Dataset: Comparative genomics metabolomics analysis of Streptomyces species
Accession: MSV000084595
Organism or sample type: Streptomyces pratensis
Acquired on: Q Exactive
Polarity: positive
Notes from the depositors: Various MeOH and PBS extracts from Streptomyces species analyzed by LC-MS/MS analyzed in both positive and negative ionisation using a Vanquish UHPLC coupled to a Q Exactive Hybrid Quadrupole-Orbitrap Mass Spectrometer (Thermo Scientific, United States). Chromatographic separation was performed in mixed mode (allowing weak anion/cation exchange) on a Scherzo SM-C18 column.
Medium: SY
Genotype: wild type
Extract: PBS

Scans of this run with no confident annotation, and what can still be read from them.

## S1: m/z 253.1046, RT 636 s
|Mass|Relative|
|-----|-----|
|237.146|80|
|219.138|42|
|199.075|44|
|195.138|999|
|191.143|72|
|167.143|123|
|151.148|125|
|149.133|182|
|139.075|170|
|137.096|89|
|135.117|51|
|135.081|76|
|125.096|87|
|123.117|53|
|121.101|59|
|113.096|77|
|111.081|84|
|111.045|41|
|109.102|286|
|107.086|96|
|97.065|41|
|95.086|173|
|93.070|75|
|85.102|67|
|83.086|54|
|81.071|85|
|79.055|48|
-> Tentative composition C11H18NaO5+. Another ion of the same compound would help confirm this. Some main peaks are unassigned, so the spectrum may be mixed.

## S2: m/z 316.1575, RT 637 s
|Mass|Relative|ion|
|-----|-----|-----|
|300.202|116||
|277.177|157||
|277.141|999||
|272.165|505||
|258.115|125||
|240.086|219||
|222.076|397||
|162.022|128|C5H8NO3S+ (loss of C10H18O)|
|153.128|458|C10H17O+ (loss of C5H9NO3S)|
|153.091|114|C9H13O2+ (loss of C6H13NO2S)|
|148.079|196|C6H14NOS+ (loss of C9H12O3)|
|130.050|384|C5H8NO3+ (loss of C10H18OS)|
|122.027|280|C3H8NO2S+ (loss of C12H18O2)|
|120.081|125|C8H10N+ (loss of C7H16O4S)|
|109.102|252|C8H13+|
|107.086|212|C8H11+|
|107.050|167|C7H7O+|
|97.065|414|C6H9O+|
|95.086|332|C7H11+|
|95.050|130|C6H7O+|
|93.070|283|C7H9+|
|91.055|129|C7H7+|
|88.040|123|C3H6NO2+|
|86.097|217|C5H12N+|
|84.045|274|C4H6NO+|
|81.071|237|C6H9+|
|79.055|197|C6H7+|
|71.050|137|C4H7O+|
-> Tentative composition C15H26NO4S+.

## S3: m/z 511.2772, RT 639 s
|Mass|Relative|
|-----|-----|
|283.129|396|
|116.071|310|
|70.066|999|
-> By mass alone: 116.071 C5H10NO2+, 70.066 C4H8N+. Possible markers: 70.066 (proline immonium).
